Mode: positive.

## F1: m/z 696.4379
89.0596, 999 (C4H9O2+ (*CCOCCO)) / 133.0860, 561 (C6H13O3+ (*CCOCCOCCO)) / 87.0439, 174 (C4H7O2+) / 107.0704, 90 (C4H11O3+ (*OCCOCCO)) / 177.1125, 61 (C8H17O4+ (*CCOCCOCCOCCO)) / 131.0709, 38 / 73.0651, 25
ID: [M+NH4]+ of C30H62O16, probably HO-PEG15-OH, OCCOCCOCCOCCOCCOCCOCCOCCOCCOCCOCCOCCOCCOCCOCCO. Likely class: Organooxygen compounds. RT = 7.8 min.
Possible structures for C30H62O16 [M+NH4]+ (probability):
HO-PEG15-OH, OCCOCCOCCOCCOCCOCCOCCOCCOCCOCCOCCOCCOCCOCCOCCO, p=89%
other, p=11%

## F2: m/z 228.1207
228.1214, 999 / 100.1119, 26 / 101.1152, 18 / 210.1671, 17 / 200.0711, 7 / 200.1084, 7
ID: Ion formula C9H19NNaO4+; adduct and structure open. Another ion of the same compound would help confirm this. RT = 7.7 min

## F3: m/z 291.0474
243.0436, 999 (C9H11N2O4S+ (CH4S lost)) / 140.0165, 405 (C6H6NOS+ (C4H9NO3S lost)) / 291.0486, 375 (C10H15N2O4S2+ (precursor)) / 141.0909, 234 (C8H13O2+ (C2H2N2O2S2 lost)) / 130.0500, 208 (C5H8NO3+ (C5H7NOS2 lost)) / 245.1180, 191 / 273.1229, 149 / 231.1019, 142 / 83.0853, 133 (C6H11+) / 189.1266, 129 / 245.1546, 129 / 203.1068, 122 / 109.0523, 120 (C6H7NO+•) / 263.1423, 118 / 188.0198, 117 (C7H10NOS2+ (C3H5NO3 lost)) / 217.0857, 116 / 217.1220, 113 / 231.1380, 111 / 230.1187, 105 / 273.1492, 101 / 227.1070, 100 / 168.0113, 100 (C7H6NO2S+ (C3H9NO2S lost)) / 199.1123, 98 / 133.1008, 94 (C10H13+ (H2N2O4S2 lost)) / 246.1131, 94 / 185.1326, 92 / 201.1275, 92 / 142.0499, 89 (C6H8NO3+ (C4H7NOS2 lost)) / 163.0757, 88 / 171.1168, 88 / 187.1118, 87 / 175.0748, 86 / 84.0443, 83 (C4H6NO+) / 117.8480, 81 / 245.0831, 77 / 202.0854, 74
ID: Ion formula probably C10H15N2O4S2+. RT = 7.3 min

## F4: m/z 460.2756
117.0545, 999 (C5H9O3+) / 89.0595, 281 (C4H9O2+ (*CCOCCO)) / 133.0859, 157 (C6H13O3+ (*CCOCCOCCO)) / 59.0490, 80 (C3H7O+) / 161.0809, 50 (C7H13O4+) / 118.0578, 43 / 87.0439, 37 / 107.0701, 24 / 177.1122, 20
ID: [M+NH4]+ of C19H38O11, probably COC(=O)COCCOCCOCCOCCOCCOCCOCCOCCO. Likely class: Carboxylic acids and derivatives. RT = 6.9 min.
Possible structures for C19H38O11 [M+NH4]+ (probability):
COC(=O)COCCOCCOCCOCCOCCOCCOCCOCCO, p=73%
O=C(O)CCOCCOCCOCCOCCOCCOCCOCCOCCO, p=5%
other, p=22%

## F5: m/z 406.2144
388.2042, 999 (C23H31ClNO2+ (H2O lost)) / 406.2150, 296 (C23H33ClNO3+ (precursor)) / 389.2075, 210 / 119.0855, 109 (C9H11+) / 216.1385, 102 (C14H18NO+ (C9H15ClO2 lost)) / 136.1122, 55 (C9H14N+) / 306.1258, 44 (C17H21ClNO2+ (C6H12O lost)) / 280.1102, 40 / 188.1435, 36 / 91.0541, 36 / 113.0153, 35 / 155.0624, 35 / 234.1491, 33 / 127.0309, 30 / 352.2278, 22 / 93.0697, 20
ID: C23H33ClNO3+; most likely C23H32ClNO3 as [M+H]+. No structure assigned. RT = 6.9 min.
Possible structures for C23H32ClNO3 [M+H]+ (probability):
halichlorine, CC1C=CC(O)C=C(Cl)CCOC(=O)C2=CCC3CCCC4(CCCC14)N3C2, p=19%
other, p=81%

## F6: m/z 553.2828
553.2831, 999 (C23H46NaO13+ (precursor)) / 495.2788, 11 (C23H43O11+ (H3NaO2 lost)) / 509.2570, 10 (C21H42NaO12+ (C2H4O lost)) / 122.0711, 9 / 491.2469, 8
ID: Tentatively COC(=O)COCCOCCOCCOCCOCCOCCOCCOCCOCCOCCO (C23H46O13, [M+Na]+). Likely class: Carboxylic acids and derivatives. Another ion of the same compound would help confirm this. RT = 7.7 min

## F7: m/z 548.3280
117.0546, 999 (C5H9O3+) / 89.0596, 289 (C4H9O2+) / 322.2491, 171 (C20H34O3+•) / 114.0913, 163 / 133.0860, 156 (C6H13O3+) / 209.1652, 147 / 435.3329, 91 / 226.1915, 91 / 59.0490, 85 (C3H7O+) / 339.2759, 77 / 87.0439, 53 (C4H7O2+) / 161.0809, 44 (C7H13O4+) / 107.0703, 29 / 228.1599, 27 / 122.0711, 24 / 321.2656, 22 / 452.3623, 21 / 323.2558, 20
ID: Tentatively COC(=O)COCCOCCOCCOCCOCCOCCOCCOCCOCCOCCO or a related isomer (C23H46O13, [M+NH4]+). RT = 7.7 min.
Possible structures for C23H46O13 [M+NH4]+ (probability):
COC(=O)COCCOCCOCCOCCOCCOCCOCCOCCOCCOCCO, p=38%
O=C(O)CCOCCOCCOCCOCCOCCOCCOCCOCCOCCOCCO, p=5%
other, p=57%

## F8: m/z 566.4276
322.2495, 999 (C18H32N3O2+) / 209.1652, 749 (C12H21N2O+) / 435.3335, 614 (C24H43N4O3+ (C6H13NO2 lost)) / 114.0914, 522 (C6H12NO+) / 548.4348, 479 / 228.1598, 437 (C12H22NO3+) / 339.2756, 340 (C18H35N4O2+) / 341.2435, 286 (C18H33N2O4+) / 226.1920, 281 (C12H24N3O+) / 453.3434, 171 (C24H45N4O4+ (C6H11NO lost)) / 452.3604, 129 / 321.2660, 109 (C20H35NO2+•) / 227.1760, 105 (C12H23N2O2+) / 340.2591, 104 (C18H34N3O3+) / 96.0807, 97 (C6H10N+) / 434.3516, 60 (C29H44N3+ (CH12N2O5 lost)) / 210.1493, 53 (C12H20NO2+) / 548.3526, 50 / 208.1812, 45 (C12H22N3+) / 509.2571, 40 / 435.2849, 39 / 113.1079, 35 / 322.2179, 31 / 322.1973, 27 / 122.0716, 25 / 323.2348, 24 / 436.3409, 23
ID: Ion formula probably C30H56N5O5+. RT = 7.6 min.
Possible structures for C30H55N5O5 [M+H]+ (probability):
O=C1CCCCCNC(=O)CCCCCNC(=O)CCCCCNC(=O)CCCCCNC(=O)CCCCCN1, p=11%
N#CCCCCCNC(=O)CCCCCNC(=O)CCCCCNC(=O)CCCCCNC(=O)CCCCCO (in silico), p=7%
other, p=82%

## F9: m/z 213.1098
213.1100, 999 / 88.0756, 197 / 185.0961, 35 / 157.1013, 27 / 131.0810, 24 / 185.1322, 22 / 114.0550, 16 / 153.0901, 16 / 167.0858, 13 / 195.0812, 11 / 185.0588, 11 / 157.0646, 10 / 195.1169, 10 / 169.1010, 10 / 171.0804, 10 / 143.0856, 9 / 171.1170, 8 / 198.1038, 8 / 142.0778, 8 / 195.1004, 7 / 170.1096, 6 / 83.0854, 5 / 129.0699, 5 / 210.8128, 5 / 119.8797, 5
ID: Small ions: 88.0756 C4H10NO+. RT = 7.8 min

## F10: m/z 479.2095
479.2087, 999 (C19H36NaO12+ (precursor)) / 421.2044, 398 (C17H34NaO10+ (C2H2O2 lost)) / 122.0712, 19 / 421.1348, 16 / 123.0799, 11 / 436.2203, 10
ID: Tentatively COC(=O)COCCOCCOCCOCCOCCOCCOCCOCC(=O)O (C19H36O12, [M+Na]+). RT = 7.1 min.
Possible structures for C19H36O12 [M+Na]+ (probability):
COC(=O)COCCOCCOCCOCCOCCOCCOCCOCC(=O)O, p=64%
other, p=36%

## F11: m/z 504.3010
117.0545, 999 (C5H9O3+) / 89.0595, 305 (C4H9O2+ (*CCOCCO)) / 133.0859, 182 (C6H13O3+ (*CCOCCOCCO)) / 59.0489, 82 (C3H7O+) / 161.0809, 59 (C7H13O4+) / 87.0438, 48 (C4H7O2+) / 107.0700, 24 / 177.1121, 21
ID: [M+NH4]+ of C21H42O12, probably COC(=O)COCCOCCOCCOCCOCCOCCOCCOCCOCCO. RT = 7.3 min.
Possible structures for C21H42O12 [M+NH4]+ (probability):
COC(=O)COCCOCCOCCOCCOCCOCCOCCOCCOCCO, p=79%
other, p=21%

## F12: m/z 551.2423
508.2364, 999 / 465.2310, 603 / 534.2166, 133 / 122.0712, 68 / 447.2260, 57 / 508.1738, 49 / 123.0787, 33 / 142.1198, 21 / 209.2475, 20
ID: Tentative formulas, best first: C30H36ClN4O4+, score 0.12. Mass differences fit NH3 to 534.2166, HNCO to 508.2364. Small ions: 122.0712 C6H8N3+. RT = 7.6 min

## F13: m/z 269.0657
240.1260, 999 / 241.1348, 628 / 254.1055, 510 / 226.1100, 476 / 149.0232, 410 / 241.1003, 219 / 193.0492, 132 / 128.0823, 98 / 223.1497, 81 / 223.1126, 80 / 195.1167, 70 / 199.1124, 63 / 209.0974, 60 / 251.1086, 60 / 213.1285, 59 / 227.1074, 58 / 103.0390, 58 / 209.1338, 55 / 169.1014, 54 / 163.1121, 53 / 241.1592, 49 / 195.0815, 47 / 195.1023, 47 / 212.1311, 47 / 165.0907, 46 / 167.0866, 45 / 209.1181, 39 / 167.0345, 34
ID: Ion formula C12H13O7+; adduct and structure open. A better scan would help confirm this. RT = 7.2 min

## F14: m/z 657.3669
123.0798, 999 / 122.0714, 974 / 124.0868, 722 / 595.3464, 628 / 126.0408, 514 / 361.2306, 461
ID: Ion formula probably C28H58NaO15+. Another ion of the same compound would help confirm this. RT = 7.5 min

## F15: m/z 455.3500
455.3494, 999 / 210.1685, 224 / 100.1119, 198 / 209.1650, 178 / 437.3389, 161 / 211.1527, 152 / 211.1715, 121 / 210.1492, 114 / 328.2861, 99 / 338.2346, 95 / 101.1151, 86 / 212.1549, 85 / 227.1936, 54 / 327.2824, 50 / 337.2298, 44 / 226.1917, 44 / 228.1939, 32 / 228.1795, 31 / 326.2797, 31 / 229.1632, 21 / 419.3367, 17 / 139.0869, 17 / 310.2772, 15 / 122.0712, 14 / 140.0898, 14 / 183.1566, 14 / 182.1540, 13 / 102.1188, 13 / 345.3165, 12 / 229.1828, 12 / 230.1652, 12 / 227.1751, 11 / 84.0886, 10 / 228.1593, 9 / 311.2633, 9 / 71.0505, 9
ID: Ion formula probably C24H45N4O4+. What was isolated is the M+2 isotope of that ion. RT = 7.1 min

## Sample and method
Source given for the study: environmental samples
Mass spectrometer: Q Exactive
Preparation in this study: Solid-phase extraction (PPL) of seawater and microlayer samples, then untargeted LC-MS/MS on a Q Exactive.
Sample metadata: setting: seaspray mesocosm; material: total organic matter; extract: solid-phase extraction (PPL)
Project: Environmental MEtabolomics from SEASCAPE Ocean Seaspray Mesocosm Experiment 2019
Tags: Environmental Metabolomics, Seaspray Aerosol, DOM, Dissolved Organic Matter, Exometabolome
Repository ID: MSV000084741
